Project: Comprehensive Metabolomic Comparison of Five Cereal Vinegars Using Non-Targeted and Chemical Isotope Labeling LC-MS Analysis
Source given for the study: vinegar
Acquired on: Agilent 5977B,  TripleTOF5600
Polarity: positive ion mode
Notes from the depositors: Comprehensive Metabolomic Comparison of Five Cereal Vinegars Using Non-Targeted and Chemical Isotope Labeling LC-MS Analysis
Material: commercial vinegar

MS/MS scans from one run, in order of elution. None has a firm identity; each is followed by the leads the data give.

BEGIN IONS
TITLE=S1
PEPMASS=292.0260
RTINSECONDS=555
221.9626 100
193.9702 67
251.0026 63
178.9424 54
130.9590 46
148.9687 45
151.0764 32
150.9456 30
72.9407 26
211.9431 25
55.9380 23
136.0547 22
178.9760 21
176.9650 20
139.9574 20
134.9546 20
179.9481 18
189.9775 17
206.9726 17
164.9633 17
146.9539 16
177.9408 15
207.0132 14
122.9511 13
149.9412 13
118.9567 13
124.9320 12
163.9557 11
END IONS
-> Likely inorganic or metal-containing ion.

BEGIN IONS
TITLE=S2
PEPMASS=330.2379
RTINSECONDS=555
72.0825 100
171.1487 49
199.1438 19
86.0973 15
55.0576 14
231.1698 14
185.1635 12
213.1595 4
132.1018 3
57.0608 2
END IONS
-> The ion is C16H32N3O4+. Some main peaks are unassigned, so the spectrum may be mixed.

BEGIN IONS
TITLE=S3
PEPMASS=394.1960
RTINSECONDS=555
201.1228 100 C9H17N2O3+
277.1180 66 C14H17N2O4+
72.0830 57
120.0809 56 C8H10N+
229.1176 53 C10H17N2O4+
166.0860 40 C9H12NO2+
231.1122 26 C13H15N2O2+
137.0586 16 C6H7N3O+•
84.0450 15 C4H6NO+
102.0560 13 C4H8NO2+
210.0737 12 C5H12N3O6+
323.1578 11
138.0653 10 C6H8N3O+
55.0575 8
376.1902 7
183.1096 7
297.0605 6
186.0932 6
295.1335 5
259.1059 5
179.0716 4 C10H11O3+
298.0485 4
247.1344 4
350.1282 4
118.0893 4
223.1635 3
156.1059 3
180.0729 3
END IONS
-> Tentatively Val-Glu-Phe, CC(C)C(N)C(=O)NC(CCC(=O)O)C(=O)NC(Cc1ccccc1)C(=O)O or a related isomer (C19H27N3O6, [M+H]+). Class: Carboxylic acids and derivatives.
Chance of each structure for C19H27N3O6 [M+H]+: Val-Glu-Phe, CC(C)C(N)C(=O)NC(CCC(=O)O)C(=O)NC(Cc1ccccc1)C(=O)O, p=0.67; not listed, p=0.33

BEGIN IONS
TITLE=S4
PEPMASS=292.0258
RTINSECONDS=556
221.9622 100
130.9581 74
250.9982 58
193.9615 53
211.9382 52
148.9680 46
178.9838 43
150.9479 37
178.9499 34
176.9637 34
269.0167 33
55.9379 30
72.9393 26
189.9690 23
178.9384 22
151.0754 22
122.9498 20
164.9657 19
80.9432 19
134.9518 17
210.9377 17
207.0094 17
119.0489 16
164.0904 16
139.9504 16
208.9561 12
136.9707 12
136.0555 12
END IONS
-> Likely inorganic or metal-containing ion. This scan alone may not settle the call.

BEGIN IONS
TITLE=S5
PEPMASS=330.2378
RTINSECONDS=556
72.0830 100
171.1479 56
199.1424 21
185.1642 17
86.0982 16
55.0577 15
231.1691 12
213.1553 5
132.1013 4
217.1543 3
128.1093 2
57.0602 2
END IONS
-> The ion is C16H32N3O4+. This scan alone may not settle the call. Some main peaks are unassigned, so the spectrum may be mixed.

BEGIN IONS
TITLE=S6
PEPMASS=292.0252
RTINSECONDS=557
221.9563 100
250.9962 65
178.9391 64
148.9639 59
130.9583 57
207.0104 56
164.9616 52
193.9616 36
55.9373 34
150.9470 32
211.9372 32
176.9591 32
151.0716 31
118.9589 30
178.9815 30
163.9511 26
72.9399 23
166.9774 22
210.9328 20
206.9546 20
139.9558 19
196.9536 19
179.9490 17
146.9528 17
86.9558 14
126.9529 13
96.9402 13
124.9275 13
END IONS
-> Likely inorganic or metal-containing ion. This scan alone may not settle the call.

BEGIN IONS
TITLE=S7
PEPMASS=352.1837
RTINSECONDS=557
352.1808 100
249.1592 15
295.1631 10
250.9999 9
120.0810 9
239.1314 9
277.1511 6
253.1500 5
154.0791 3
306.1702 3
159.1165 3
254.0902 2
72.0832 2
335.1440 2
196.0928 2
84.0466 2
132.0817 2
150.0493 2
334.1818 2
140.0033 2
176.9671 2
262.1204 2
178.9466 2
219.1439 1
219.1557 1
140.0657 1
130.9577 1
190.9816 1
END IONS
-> Fragments with one fitting formula: 159.1165 C12H15+, 132.0817 C9H10N+, 120.0810 C8H10N+. Possible markers: 120.0810 (phenylalanine immonium). No formula scored well. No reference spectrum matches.

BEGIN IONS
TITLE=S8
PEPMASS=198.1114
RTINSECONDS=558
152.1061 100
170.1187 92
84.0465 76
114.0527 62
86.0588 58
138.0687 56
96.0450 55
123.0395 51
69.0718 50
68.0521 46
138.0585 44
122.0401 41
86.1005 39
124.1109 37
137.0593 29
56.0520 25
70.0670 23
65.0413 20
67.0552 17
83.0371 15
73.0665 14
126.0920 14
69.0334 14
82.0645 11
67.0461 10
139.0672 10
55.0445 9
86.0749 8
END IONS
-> Ion C10H16NO3+, likely [M+H]+ of C10H15NO3; structure open. Some main peaks are unassigned, so the spectrum may be mixed.

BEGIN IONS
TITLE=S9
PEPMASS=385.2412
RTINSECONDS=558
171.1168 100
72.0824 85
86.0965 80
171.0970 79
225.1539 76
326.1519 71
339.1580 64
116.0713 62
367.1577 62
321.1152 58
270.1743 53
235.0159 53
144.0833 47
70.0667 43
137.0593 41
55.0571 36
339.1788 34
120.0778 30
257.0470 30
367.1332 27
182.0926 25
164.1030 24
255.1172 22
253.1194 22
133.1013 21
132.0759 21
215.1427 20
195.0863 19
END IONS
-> Best ion formula, uncertain: C18H33N4O5+. This scan alone may not settle the call.

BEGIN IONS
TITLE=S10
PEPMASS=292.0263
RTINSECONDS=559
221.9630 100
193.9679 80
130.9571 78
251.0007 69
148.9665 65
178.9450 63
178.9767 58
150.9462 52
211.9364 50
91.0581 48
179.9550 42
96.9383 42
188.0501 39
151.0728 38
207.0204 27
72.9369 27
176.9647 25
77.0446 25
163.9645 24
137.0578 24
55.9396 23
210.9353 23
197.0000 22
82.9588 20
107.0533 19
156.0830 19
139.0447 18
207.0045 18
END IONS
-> Likely inorganic or metal-containing ion. This scan alone may not settle the call.

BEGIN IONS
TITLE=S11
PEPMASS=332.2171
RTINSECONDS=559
173.1284 100 C8H17N2O2+
86.0980 49
128.1068 20 C7H14NO+
201.1229 13 C9H17N2O3+
60.0469 11
69.0722 6
87.0559 6 C3H7N2O+
245.1873 3
105.0659 3
132.1033 2
286.2000 2
END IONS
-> Tentatively Ser-Ile-Leu, CCC(C)C(NC(=O)C(N)CO)C(=O)NC(CC(C)C)C(=O)O or a related isomer (C15H29N3O5, [M+H]+). Class: Carboxylic acids and derivatives.
Chance of each structure for C15H29N3O5 [M+H]+: Ser-Ile-Ile, CCC(C)C(NC(=O)C(NC(=O)C(N)CO)C(C)CC)C(=O)O, p=0.16; Ser-Ile-Leu, CCC(C)C(NC(=O)C(N)CO)C(=O)NC(CC(C)C)C(=O)O, p=0.10; Ser-Leu-Leu, CC(C)CC(NC(=O)C(CC(C)C)NC(=O)C(N)CO)C(=O)O, p=0.04; Ser-Leu-Ile, CCC(C)C(NC(=O)C(CC(C)C)NC(=O)C(N)CO)C(=O)O, p=0.04; not listed, p=0.66

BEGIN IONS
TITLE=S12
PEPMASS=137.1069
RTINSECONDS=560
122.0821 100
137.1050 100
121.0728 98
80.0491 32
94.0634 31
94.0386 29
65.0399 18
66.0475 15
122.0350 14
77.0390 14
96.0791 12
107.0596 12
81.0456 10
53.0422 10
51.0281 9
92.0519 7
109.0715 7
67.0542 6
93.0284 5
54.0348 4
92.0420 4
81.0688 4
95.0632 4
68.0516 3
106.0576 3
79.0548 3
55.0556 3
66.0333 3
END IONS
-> Neutral losses: C4H8 to 81.0456. Fragments with one fitting formula: 122.0821 C4H12NO3+, 81.0456 C4H5N2+, 80.0491 C5H6N+, 77.0390 C6H5+, 67.0542 C5H7+. No formula scored well. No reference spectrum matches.

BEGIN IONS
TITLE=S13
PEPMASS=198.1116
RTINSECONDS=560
84.0445 100 C4H6NO+
86.0595 66 C4H8NO+
68.0500 60 C4H6N+
170.1151 60
152.1071 49 C9H14NO+ loss of CH2O2
69.0710 41 C5H9+
96.0449 39 C5H6NO+
56.0544 37
124.1087 35
70.0650 35 C4H8N+
114.0543 34 C5H8NO2+ loss of C5H8O
198.1101 25
138.0621 23
94.0424 23 C6H6O+•
127.0354 18
123.0367 18
91.0558 15
152.0631 15
124.0367 13
137.0623 9
55.9370 9
85.0320 7
82.0651 7 C5H8N+
72.9386 7
71.9513 7
134.0988 5
53.0063 3
END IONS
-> Ion C10H16NO3+, likely [M+H]+ of C10H15NO3; structure open.
Chance of each structure for C10H15NO3 [M+H]+: 1,3-octadienoylglycine, CCCCC=CC(C=O)=NCC(=O)O, p=0.07; 1,6-octadienoylglycine, CC=CCCCC(C=O)=NCC(=O)O, p=0.05; 1,5-octadienoylglycine, CCC=CCCC(C=O)=NCC(=O)O, p=0.04; not listed, p=0.84

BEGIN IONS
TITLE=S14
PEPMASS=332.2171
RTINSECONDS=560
173.1289 100 C8H17N2O2+
86.0977 43
128.1081 16 C7H14NO+
201.1237 10 C9H17N2O3+
60.0469 8
87.0565 6
69.0717 4
132.1010 4
245.1855 3
137.0578 2
END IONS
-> Tentatively Ser-Ile-Leu, CCC(C)C(NC(=O)C(N)CO)C(=O)NC(CC(C)C)C(=O)O or a related isomer (C15H29N3O5, [M+H]+). Class: Carboxylic acids and derivatives.
Chance of each structure for C15H29N3O5 [M+H]+: Ser-Ile-Ile, CCC(C)C(NC(=O)C(NC(=O)C(N)CO)C(C)CC)C(=O)O, p=0.16; Ser-Ile-Leu, CCC(C)C(NC(=O)C(N)CO)C(=O)NC(CC(C)C)C(=O)O, p=0.10; Ser-Leu-Leu, CC(C)CC(NC(=O)C(CC(C)C)NC(=O)C(N)CO)C(=O)O, p=0.04; Ser-Leu-Ile, CCC(C)C(NC(=O)C(CC(C)C)NC(=O)C(N)CO)C(=O)O, p=0.04; not listed, p=0.66

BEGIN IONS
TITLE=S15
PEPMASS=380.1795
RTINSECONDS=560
130.0858 100 C6H12NO2+
380.1760 24
84.0820 22
215.0957 19 C13H13NO2+•
166.0874 19 C9H12NO2+
120.0802 14 C8H10N+
283.1255 9
187.1025 9
362.1125 9
215.1138 8
210.1152 7
177.1020 6 C10H13N2O+
237.1168 6
72.0845 6
223.1116 6 C16H15O+
334.1963 6
170.0430 5
190.1184 4 C7H16N3O3+
187.1138 4
251.0422 4
140.0708 4
137.0970 4
185.0803 3
352.1899 3
306.1354 3
233.0834 2
223.0984 2
221.0815 2
END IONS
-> Ion C18H26N3O6+, likely [M+H]+ of C18H25N3O6; structure open.

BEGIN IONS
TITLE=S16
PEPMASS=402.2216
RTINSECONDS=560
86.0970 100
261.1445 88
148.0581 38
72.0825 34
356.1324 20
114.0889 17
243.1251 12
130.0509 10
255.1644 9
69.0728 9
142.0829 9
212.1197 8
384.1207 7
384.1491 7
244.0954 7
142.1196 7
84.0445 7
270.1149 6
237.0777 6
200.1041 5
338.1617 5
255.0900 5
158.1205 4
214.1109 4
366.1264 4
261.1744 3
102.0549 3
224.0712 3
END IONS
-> Fragments with one fitting formula: 130.0509 C5H8NO3+, 86.0970 C5H12N+, 84.0445 C4H6NO+. Possible markers: 86.0970 (leucine or isoleucine immonium). No formula scored well. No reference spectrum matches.

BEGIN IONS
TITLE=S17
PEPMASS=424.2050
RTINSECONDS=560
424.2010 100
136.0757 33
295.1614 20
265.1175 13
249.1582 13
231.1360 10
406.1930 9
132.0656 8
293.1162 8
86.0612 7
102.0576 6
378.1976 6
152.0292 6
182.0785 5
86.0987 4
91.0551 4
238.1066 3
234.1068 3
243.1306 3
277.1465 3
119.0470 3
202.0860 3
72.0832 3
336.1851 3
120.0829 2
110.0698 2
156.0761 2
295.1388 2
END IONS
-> Fragments with one fitting formula: 132.0656 C5H10NO3+, 91.0551 C7H7+, 86.0612 C4H8NO+. Ranked ion formulas (unconfirmed): C18H31N3NaO7+, score 0.15. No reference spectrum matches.

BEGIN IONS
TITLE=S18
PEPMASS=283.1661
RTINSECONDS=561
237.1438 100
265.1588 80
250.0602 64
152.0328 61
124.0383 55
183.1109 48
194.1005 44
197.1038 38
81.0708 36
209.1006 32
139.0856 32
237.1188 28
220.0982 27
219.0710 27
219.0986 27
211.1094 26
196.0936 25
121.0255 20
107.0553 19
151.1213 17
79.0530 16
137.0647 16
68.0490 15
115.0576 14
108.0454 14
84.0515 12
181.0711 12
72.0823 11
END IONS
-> Fragments with one fitting formula: 108.0454 C6H6NO+, 81.0708 C6H9+, 68.0490 C4H6N+. No formula scored well. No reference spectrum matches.

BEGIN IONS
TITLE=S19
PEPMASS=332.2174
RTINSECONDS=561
173.1283 100 C8H17N2O2+
86.0981 43
128.1076 17 C7H14NO+
201.1230 14 C9H17N2O3+
60.0474 9
69.0718 5
245.1863 3
87.0563 3
132.1053 3
188.0641 2
END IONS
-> Tentatively Ser-Ile-Leu, CCC(C)C(NC(=O)C(N)CO)C(=O)NC(CC(C)C)C(=O)O or a related isomer (C15H29N3O5, [M+H]+). Class: Carboxylic acids and derivatives.
Chance of each structure for C15H29N3O5 [M+H]+: Ser-Ile-Ile, CCC(C)C(NC(=O)C(NC(=O)C(N)CO)C(C)CC)C(=O)O, p=0.16; Ser-Ile-Leu, CCC(C)C(NC(=O)C(N)CO)C(=O)NC(CC(C)C)C(=O)O, p=0.10; Ser-Leu-Leu, CC(C)CC(NC(=O)C(CC(C)C)NC(=O)C(N)CO)C(=O)O, p=0.04; Ser-Leu-Ile, CCC(C)C(NC(=O)C(CC(C)C)NC(=O)C(N)CO)C(=O)O, p=0.04; not listed, p=0.66
